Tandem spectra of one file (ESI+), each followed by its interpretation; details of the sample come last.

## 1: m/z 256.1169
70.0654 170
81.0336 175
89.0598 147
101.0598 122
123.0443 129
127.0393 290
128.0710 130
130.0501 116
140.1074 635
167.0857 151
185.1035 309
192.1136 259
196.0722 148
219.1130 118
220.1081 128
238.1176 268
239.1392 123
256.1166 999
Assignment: Low-mass fragments fit 140.1074 C8H14NO+, 130.0501 C5H8NO3+, 128.0710 C6H10NO2+, 127.0393 C6H7O3+, 123.0443 C7H7O2+, 101.0598 C5H9O2+, 89.0598 C4H9O2+, 81.0336 C5H5O+, 70.0654 C4H8N+. Often a marker: 89.0598 (polyethylene glycol unit), 70.0654 (proline immonium); isomers are possible. RT = 0.6 min

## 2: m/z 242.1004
55.0547 72 C4H7+ loss of C5H10NNaO5
70.0655 71 C4H8N+ loss of C5H9NaO5
84.0445 150 C4H6NO+ loss of C5H11NaO4
86.0965 204 C5H12N+ loss of C4H5NaO5
98.0966 80 C6H12N+ loss of C3H5NaO5
100.1121 67 C6H14N+ loss of C3H3NaO5
108.0445 160 C6H6NO+ loss of C3H11NaO4
112.0369 122 C3H7NNaO2+ loss of C6H10O3
122.0603 117 C7H8NO+ loss of C2H9NaO4
123.0442 197 C7H7O2+ loss of C2H10NNaO3
126.0552 79 C6H8NO2+ loss of C3H9NaO3
142.0501 108 C6H8NO3+ loss of C3H9NaO2
153.0522 66 C6H10NaO3+ loss of C3H7NO2
180.0657 79
197.1288 124
208.0611 73
224.0900 104 C9H15NNaO4+ loss of H2O
242.1003 999 C9H17NNaO5+ (precursor)
Assignment: Tentatively pantothenic acid, CC(C)(CO)C(O)C(=O)NCCC(=O)O (C9H17NO5, [M+Na]+). A better scan would help confirm this. RT = 0.6 min.
Structure candidates for C9H17NO5 [M+Na]+, most likely first: pantothenic acid, CC(C)(CO)C(O)C(=O)NCCC(=O)O, p=0.53; other, p=0.47

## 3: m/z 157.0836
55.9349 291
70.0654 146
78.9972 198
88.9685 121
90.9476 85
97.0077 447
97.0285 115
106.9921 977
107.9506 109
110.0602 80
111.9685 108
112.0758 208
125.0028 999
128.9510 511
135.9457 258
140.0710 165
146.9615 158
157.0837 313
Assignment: Low-mass fragments fit 112.0758 C6H10NO+, 110.0602 C6H8NO+, 97.0285 C5H5O2+. RT = 0.6 min

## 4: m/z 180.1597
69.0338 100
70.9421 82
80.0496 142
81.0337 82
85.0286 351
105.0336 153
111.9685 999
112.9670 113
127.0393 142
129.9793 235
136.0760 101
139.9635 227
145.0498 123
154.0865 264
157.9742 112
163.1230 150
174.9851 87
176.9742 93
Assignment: Reads as inorganic or metal-containing ion. A better scan would help confirm this. RT = 0.7 min

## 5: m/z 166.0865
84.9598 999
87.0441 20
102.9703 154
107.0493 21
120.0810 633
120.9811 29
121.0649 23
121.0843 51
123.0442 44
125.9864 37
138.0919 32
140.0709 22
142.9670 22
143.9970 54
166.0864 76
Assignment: Likely Phenylalanine, NC(Cc1ccccc1)C(=O)O (C9H11NO2, [M+H]+). Some main peaks are unassigned, so the spectrum may be mixed. RT = 0.7 min

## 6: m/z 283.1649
55.0548 45 C4H7+
70.0654 38 C4H8N+
73.0287 22 C3H5O2+
83.0606 72 C4H7N2+
84.0808 31 C5H10N+ loss of C9H13NO4
87.0440 21 C4H7O2+ loss of C10H16N2O2
89.0597 38
101.0599 58 C5H9O2+ loss of C9H14N2O2
133.0863 28
141.0662 36 C6H9N2O2+ loss of C8H14O2
146.0928 29
183.1132 120 C9H15N2O2+ loss of C5H8O2
223.1434 19
237.0873 27
239.1492 32
265.1179 35
266.1386 52 C14H20NO4+ loss of NH3
283.1653 999 C14H23N2O4+ (precursor)
Assignment: Best ion formula, uncertain: C14H23N2O4+. A better scan would help confirm this. RT = 0.7 min

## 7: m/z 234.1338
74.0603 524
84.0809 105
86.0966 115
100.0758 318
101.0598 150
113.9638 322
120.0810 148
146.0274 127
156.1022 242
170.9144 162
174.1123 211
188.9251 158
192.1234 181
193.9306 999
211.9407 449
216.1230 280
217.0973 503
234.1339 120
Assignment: Best ion formula, uncertain: C10H20NO5+. RT = 0.7 min

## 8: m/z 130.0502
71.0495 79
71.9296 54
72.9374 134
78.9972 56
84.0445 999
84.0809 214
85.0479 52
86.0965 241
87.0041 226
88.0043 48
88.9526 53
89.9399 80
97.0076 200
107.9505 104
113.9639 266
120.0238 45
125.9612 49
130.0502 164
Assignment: The ion is C5H8NO3+. May be an in-source fragment. Some main peaks are unassigned, so the spectrum may be mixed. RT = 0.7 min
